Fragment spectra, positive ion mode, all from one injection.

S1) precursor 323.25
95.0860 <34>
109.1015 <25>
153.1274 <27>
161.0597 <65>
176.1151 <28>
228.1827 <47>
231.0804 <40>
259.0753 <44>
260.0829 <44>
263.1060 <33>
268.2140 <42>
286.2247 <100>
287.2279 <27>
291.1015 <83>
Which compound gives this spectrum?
Fragments with one fitting formula: 109.1015 C8H13+, 95.0860 C7H11+. No confident formula. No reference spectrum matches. Observed at 279 s.

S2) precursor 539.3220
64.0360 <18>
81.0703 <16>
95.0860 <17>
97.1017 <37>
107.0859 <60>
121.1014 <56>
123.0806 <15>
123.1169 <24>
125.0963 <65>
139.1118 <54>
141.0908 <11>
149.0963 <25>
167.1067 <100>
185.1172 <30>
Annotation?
Fragments with one fitting formula: 149.0963 C10H13O+, 139.1118 C9H15O+, 125.0963 C8H13O+, 123.1169 C9H15+, 123.0806 C8H11O+, 107.0859 C8H11+, 97.1017 C7H13+, 95.0860 C7H11+, 81.0703 C6H9+. No confident formula. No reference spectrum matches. Observed at 280 s.

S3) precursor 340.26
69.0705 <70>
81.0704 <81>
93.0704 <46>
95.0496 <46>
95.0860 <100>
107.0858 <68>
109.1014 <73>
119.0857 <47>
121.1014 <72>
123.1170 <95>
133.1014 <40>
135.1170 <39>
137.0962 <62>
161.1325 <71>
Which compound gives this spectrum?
Fragments with one fitting formula: 161.1325 C12H17+, 137.0962 C9H13O+, 133.1014 C10H13+, 123.1170 C9H15+, 119.0857 C9H11+, 109.1014 C8H13+, 107.0858 C8H11+, 95.0860 C7H11+, 95.0496 C6H7O+, 93.0704 C7H9+, 81.0704 C6H9+, 69.0705 C5H9+. No confident formula. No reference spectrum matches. Observed at 280 s.

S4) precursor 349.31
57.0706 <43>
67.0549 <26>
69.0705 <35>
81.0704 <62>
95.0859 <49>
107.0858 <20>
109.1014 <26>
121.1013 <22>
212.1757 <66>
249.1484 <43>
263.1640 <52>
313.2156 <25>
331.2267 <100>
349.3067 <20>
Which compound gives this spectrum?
Fragments with one fitting formula: 109.1014 C8H13+, 107.0858 C8H11+, 95.0859 C7H11+, 81.0704 C6H9+, 69.0705 C5H9+, 67.0549 C5H7+, 57.0706 C4H9+. No confident formula. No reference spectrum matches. Observed at 283 s.

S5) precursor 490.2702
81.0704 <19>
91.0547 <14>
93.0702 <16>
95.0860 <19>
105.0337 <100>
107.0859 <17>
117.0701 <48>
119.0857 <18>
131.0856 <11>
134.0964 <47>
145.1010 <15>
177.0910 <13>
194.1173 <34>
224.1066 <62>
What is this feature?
Fragments with one fitting formula: 145.1010 C11H13+, 134.0964 C9H12N+, 131.0856 C10H11+, 119.0857 C9H11+, 117.0701 C9H9+, 107.0859 C8H11+, 95.0860 C7H11+, 93.0702 C7H9+, 91.0547 C7H7+, 81.0704 C6H9+. No confident formula. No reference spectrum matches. Observed at 281 s.

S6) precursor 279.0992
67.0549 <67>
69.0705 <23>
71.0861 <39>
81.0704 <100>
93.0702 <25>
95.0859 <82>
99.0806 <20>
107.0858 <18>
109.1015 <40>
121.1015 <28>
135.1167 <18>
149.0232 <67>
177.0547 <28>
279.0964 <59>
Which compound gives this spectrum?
Fragments with one fitting formula: 109.1015 C8H13+, 107.0858 C8H11+, 99.0806 C6H11O+, 95.0859 C7H11+, 93.0702 C7H9+, 81.0704 C6H9+, 71.0861 C5H11+, 69.0705 C5H9+, 67.0549 C5H7+. No confident formula. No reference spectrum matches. Observed at 283 s.

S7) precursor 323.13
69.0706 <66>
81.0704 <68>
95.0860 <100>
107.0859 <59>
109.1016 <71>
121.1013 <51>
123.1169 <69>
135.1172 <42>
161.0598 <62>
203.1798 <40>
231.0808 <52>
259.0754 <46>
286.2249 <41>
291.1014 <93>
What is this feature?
Fragments with one fitting formula: 123.1169 C9H15+, 109.1016 C8H13+, 107.0859 C8H11+, 95.0860 C7H11+, 81.0704 C6H9+, 69.0706 C5H9+. No confident formula. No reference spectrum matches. Observed at 281 s.

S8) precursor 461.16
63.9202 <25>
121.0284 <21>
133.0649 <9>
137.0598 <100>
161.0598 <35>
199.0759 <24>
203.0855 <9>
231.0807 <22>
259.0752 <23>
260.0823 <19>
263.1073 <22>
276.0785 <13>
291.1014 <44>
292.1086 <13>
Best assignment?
No confident formula. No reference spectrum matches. Observed at 280 s.

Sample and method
Sample origin: Euphorbiaceae
Instrument: Q-Exactive Plus
Preparation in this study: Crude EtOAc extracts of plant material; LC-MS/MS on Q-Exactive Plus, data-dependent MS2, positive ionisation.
Method: Q-Exactive Plus, ddMS2, positive mode
Extract: ethyl acetate
Material: plant crude extract
Setting: New Caledonia
Study: New Caledonian Euphorbiaceae part2
Accession: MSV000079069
